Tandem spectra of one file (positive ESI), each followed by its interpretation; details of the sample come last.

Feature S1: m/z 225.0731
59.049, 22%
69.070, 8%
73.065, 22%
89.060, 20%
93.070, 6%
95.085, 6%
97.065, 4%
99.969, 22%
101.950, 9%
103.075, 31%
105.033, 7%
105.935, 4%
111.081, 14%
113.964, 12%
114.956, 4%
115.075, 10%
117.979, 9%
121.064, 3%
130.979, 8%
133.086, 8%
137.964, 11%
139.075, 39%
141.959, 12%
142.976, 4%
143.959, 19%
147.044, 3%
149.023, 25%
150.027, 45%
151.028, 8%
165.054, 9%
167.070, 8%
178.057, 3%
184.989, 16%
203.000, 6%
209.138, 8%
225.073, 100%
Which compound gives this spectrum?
Composition C9H14NaO5+; not identified further. Another ion of the same compound would help confirm this. Retention 155 s.

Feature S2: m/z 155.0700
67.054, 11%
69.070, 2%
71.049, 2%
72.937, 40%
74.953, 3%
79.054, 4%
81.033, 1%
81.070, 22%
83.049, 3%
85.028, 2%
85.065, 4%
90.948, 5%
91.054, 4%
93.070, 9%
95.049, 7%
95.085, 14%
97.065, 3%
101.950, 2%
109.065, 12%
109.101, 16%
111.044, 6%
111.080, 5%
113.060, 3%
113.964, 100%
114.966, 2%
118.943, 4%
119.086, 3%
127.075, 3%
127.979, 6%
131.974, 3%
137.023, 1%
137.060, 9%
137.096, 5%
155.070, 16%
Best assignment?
Likely formula C8H10O3 ([M+H]+, ion C8H11O3+). Much of the strong signal is not assigned to this ion. Retention 161 s.

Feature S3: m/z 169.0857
67.054, 21% (C5H7+ (loss of C4H6O3))
71.049, 10% (C4H7O+ (loss of C5H6O2))
79.054, 21% (C6H7+ (loss of C3H6O3))
81.033, 7% (C5H5O+ (loss of C4H8O2))
81.070, 41% (C6H9+ (loss of C3H4O3))
91.054, 18% (C7H7+ (loss of C2H6O3))
93.070, 65% (C7H9+ (loss of C2H4O3))
94.073, 8%
95.049, 21% (C6H7O+ (loss of C3H6O2))
95.085, 46% (C7H11+ (loss of C2H2O3))
96.961, 17%
97.065, 8% (C6H9O+ (loss of C3H4O2))
105.070, 42% (C8H9+ (loss of CH2O2 + H2O))
107.049, 24% (C7H7O+ (loss of C2H6O2))
107.085, 100% (C8H11+ (loss of CH2O3))
107.960, 23%
109.028, 30% (C6H5O2+ (loss of C3H8O))
109.065, 28% (C7H9O+ (loss of C2H4O2))
109.101, 45%
111.080, 15% (C7H11O+ (loss of C2H2O2))
112.084, 5%
113.963, 18%
123.044, 11% (C7H7O2+ (loss of C2H6O))
123.080, 52% (C8H11O+ (loss of CH2O2))
123.117, 83%
124.120, 8%
125.059, 20% (C7H9O2+ (loss of C2H4O))
127.039, 7% (C6H7O3+ (loss of C3H6))
128.951, 61%
133.101, 42%
137.023, 25%
140.078, 5%
151.039, 24%
151.075, 24% (C9H11O2+ (loss of H2O))
151.111, 26%
169.086, 21% (precursor)
What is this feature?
Likely formula C9H12O3 ([M+H]+, ion C9H13O3+). Retention 163 s.

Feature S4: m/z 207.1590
57.070, 5% (C4H9+ (loss of C6H14O4))
59.049, 58% (C3H7O+ (loss of C7H16O3))
69.070, 36% (C5H9+ (loss of C5H14O4))
73.065, 100% (C4H9O+ (loss of C6H14O3))
74.096, 4%
81.070, 4%
84.960, 55%
85.028, 4% (C4H5O2+ (loss of C6H18O2))
90.905, 3%
93.070, 4%
95.086, 4%
97.065, 14% (C6H9O+ (loss of C4H14O3))
101.060, 21% (C5H9O2+ (loss of C5H14O2))
107.049, 5%
107.085, 6% (C8H11+ (loss of C2H12O4))
111.080, 4%
113.964, 4%
115.075, 24%
116.964, 4%
125.986, 8%
135.043, 7%
135.117, 5% (C10H15+ (loss of H8O4))
137.060, 5%
139.075, 3%
147.064, 5%
153.054, 5%
171.065, 5%
189.074, 7%
Best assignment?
Likely formula C10H22O4 ([M+H]+, ion C10H23O4+). Retention 163 s.

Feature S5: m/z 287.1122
57.034, 7% (C3H5O+)
67.054, 6% (C5H7+)
69.070, 100% (C5H9+)
73.028, 7% (C3H5O2+)
75.044, 11% (C3H7O2+)
79.055, 7% (C6H7+)
80.034, 5%
88.076, 14%
95.014, 5%
98.984, 10%
107.048, 8% (C7H7O+ (loss of C6H12O6))
111.117, 75% (C8H15+ (loss of C5H4O7))
113.964, 8%
119.085, 51% (C9H11+ (loss of C4H8O7))
125.000, 9%
125.059, 11% (C7H9O2+ (loss of C6H10O5))
135.079, 11% (C9H11O+ (loss of C4H8O6))
149.059, 34% (C9H9O2+ (loss of C4H10O5))
151.039, 35% (C8H7O3+ (loss of C5H12O4))
158.973, 6%
160.977, 8%
179.070, 32% (C10H11O3+ (loss of C3H8O4))
197.922, 6%
229.046, 12%
241.070, 12% (C11H13O6+ (loss of C2H6O))
272.111, 6%
Annotation?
Likely formula C13H18O7 ([M+H]+, ion C13H19O7+). Retention 164 s.

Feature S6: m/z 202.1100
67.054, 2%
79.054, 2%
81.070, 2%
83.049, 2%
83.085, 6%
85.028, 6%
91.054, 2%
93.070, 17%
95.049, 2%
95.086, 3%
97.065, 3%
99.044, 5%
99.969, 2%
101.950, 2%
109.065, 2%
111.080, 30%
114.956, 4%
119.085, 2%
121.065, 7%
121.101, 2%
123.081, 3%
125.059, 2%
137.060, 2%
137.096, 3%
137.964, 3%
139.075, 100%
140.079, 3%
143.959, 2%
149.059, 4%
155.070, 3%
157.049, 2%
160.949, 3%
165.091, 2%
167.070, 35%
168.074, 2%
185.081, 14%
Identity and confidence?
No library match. No confident formula. Low-mass fragments fit 93.070 C7H9+, 83.085 C6H11+. Retention 164 s.

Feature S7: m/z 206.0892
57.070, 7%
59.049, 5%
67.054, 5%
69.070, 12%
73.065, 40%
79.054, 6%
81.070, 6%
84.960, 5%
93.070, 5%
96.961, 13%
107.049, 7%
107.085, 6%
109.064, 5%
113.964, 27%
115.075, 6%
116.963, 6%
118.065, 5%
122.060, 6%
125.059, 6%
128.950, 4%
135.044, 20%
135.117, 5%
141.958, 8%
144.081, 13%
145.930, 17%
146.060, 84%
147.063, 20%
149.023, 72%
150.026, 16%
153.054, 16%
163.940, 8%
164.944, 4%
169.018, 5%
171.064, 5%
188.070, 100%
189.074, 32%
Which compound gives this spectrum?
Tentative composition C12H13O3+. What was isolated is the M+1 isotope of that ion. Retention 167 s.

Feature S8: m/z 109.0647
53.039, 5% (C4H5+ (loss of C3H4O))
56.965, 8%
59.013, 2%
61.007, 4%
65.902, 2%
67.054, 47% (C5H7+ (loss of C2H2O))
67.966, 2%
68.993, 4%
70.013, 4%
72.937, 59%
74.937, 2%
77.999, 32%
78.999, 12%
79.054, 19% (C6H7+ (loss of CH2O))
79.996, 4%
81.033, 51% (C5H5O+ (loss of C2H4))
81.070, 49% (C6H9+ (loss of CO))
82.065, 3%
82.996, 6%
85.007, 3%
87.004, 27%
88.004, 14%
89.002, 12%
90.947, 14%
91.054, 12% (C7H7+ (loss of H2O))
93.057, 6%
94.012, 3%
94.041, 15% (C6H6O+•)
107.049, 5%
109.065, 100% (precursor)
What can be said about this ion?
Tentative composition C7H9O+. The call may need more than this one scan. Retention 175 s.

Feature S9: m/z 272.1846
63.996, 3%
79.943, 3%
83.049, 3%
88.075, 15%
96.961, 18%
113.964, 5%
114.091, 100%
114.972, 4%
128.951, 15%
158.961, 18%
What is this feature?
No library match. Formula candidates: C14H26NO4+ 0.25. Low-mass fragments fit 114.091 C6H12NO+, 88.075 C4H10NO+. Retention 180 s.

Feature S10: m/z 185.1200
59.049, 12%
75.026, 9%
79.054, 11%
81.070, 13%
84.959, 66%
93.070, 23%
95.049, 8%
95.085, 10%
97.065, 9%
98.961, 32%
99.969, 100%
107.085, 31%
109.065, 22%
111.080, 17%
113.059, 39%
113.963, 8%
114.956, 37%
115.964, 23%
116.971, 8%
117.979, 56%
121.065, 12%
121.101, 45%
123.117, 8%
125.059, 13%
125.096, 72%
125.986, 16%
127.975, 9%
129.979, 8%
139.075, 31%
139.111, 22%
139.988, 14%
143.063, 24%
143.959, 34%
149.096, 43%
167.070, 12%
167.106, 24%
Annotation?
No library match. No confident formula. Retention 181 s.

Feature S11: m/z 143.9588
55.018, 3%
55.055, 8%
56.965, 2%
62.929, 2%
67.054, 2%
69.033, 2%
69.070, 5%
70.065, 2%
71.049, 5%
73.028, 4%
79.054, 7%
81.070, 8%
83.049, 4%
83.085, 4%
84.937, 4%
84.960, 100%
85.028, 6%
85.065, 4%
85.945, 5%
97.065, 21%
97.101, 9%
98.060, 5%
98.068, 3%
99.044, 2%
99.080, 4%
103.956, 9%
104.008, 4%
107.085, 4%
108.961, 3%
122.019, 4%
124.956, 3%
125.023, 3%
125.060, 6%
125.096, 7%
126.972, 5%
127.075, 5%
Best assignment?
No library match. No confident formula. Retention 182 s.

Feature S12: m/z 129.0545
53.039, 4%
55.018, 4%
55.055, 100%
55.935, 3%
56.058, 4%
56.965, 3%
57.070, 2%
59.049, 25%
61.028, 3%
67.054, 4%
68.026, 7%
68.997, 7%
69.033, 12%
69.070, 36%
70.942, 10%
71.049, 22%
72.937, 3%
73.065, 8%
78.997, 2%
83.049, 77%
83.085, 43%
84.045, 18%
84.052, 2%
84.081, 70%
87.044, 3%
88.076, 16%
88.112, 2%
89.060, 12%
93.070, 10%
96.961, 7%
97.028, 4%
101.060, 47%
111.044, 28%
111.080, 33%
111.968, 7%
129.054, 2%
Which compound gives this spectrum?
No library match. No confident formula. Losses from the precursor: H2O to 111.044, CO to 101.060, CH2O2 to 83.049, C2H2O3 to 55.055. Low-mass fragments fit 111.044 C6H7O2+, 101.060 C5H9O2+, 89.060 C4H9O2+, 84.045 C4H6NO+, 83.049 C5H7O+, 73.065 C4H9O+, 71.049 C4H7O+, 69.070 C5H9+, 69.033 C4H5O+, 59.049 C3H7O+, 55.055 C4H7+. Retention 185 s.

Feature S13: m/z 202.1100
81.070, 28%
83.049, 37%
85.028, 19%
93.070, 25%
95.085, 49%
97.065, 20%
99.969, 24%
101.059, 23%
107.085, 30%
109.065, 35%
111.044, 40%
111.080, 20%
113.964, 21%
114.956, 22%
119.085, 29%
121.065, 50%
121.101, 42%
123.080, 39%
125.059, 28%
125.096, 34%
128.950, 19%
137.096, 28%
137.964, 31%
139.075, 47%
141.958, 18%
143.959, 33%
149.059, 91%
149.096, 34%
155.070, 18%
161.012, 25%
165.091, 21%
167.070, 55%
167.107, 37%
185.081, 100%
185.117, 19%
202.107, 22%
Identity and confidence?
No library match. No confident formula. Low-mass fragments fit 125.096 C8H13O+, 121.101 C9H13+, 107.085 C8H11+, 95.085 C7H11+, 93.070 C7H9+, 81.070 C6H9+. Retention 185 s.

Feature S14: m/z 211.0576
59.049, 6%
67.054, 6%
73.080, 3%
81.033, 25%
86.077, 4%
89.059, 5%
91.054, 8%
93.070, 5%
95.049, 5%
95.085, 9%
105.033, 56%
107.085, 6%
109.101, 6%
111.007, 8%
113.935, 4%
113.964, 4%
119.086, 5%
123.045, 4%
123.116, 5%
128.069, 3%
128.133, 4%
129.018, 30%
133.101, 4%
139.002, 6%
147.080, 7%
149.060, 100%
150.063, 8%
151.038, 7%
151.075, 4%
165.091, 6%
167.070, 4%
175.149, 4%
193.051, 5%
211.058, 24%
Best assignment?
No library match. No confident formula. Low-mass fragments fit 129.018 C5H5O4+, 95.049 C6H7O+, 81.033 C5H5O+, 67.054 C5H7+, 59.049 C3H7O+. Retention 185 s.

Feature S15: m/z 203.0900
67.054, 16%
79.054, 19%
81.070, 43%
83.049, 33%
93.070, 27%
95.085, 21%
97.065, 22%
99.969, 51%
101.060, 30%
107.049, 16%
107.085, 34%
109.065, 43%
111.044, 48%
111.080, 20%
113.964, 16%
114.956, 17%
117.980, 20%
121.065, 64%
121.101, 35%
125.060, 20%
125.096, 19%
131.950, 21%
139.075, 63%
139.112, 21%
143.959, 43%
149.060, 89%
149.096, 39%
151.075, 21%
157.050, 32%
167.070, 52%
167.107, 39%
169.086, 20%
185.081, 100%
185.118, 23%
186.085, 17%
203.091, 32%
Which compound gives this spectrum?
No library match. No confident formula. Low-mass fragments fit 169.086 C9H13O3+, 151.075 C9H11O2+, 149.096 C10H13O+, 125.096 C8H13O+, 125.060 C7H9O2+, 111.080 C7H11O+, 111.044 C6H7O2+, 109.065 C7H9O+, 101.060 C5H9O2+, 97.065 C6H9O+, 95.085 C7H11+, 93.070 C7H9+, 83.049 C5H7O+, 81.070 C6H9+, 79.054 C6H7+, 67.054 C5H7+. Retention 187 s.

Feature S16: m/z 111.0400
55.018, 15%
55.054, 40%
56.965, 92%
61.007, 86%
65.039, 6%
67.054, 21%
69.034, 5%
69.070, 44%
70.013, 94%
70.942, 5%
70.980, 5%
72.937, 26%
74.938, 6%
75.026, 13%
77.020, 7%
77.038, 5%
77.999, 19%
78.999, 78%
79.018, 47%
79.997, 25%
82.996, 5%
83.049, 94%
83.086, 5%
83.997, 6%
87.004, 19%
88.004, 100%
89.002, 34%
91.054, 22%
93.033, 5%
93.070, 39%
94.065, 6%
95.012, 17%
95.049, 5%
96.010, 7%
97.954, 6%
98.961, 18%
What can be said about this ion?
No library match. No confident formula. Losses from the precursor: CH5N to 79.997. Low-mass fragments fit 55.054 C4H7+. Retention 187 s.

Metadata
The study covers: Bacteria, Fungi
Acquired on: Q Exactive Plus
Method: reverse phase LC-MS/MS, Q Exactive Plus
Material: wood shavings extract
Extract: 50% methanol soak
Data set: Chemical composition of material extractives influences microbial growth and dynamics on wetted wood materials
Tags: metabolomics, built environment, wood
